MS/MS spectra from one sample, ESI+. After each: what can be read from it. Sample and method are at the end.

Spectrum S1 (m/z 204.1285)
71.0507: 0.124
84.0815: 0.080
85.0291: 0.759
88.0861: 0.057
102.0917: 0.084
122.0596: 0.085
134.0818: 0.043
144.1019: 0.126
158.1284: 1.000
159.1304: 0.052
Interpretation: Low-mass fragments fit 88.0861 C3H10N3+. No formula scored well. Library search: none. RT 0.3 min.

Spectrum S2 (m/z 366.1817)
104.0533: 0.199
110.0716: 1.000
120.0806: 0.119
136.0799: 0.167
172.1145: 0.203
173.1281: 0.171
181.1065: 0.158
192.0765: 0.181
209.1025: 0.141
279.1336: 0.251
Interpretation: Low-mass fragments fit 173.1281 C8H17N2O2+, 120.0806 C8H10N+. No formula scored well. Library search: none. RT 2.8 min.

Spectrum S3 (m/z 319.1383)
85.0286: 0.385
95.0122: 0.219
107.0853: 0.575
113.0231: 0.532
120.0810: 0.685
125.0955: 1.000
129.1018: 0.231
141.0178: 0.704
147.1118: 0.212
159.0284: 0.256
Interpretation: Low-mass fragments fit 159.0284 C6H7O5+, 129.1018 C6H13N2O+, 120.0810 C8H10N+, 113.0231 C5H5O3+, 107.0853 C8H11+, 95.0122 C5H3O2+, 85.0286 C4H5O2+. No formula scored well. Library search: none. RT 2.8 min.

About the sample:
Source: Mus musculus
Mass spectrometer: impact
Method: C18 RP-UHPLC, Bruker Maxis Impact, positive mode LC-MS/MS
Keywords: GNPS, Metabolomics, mus musculus
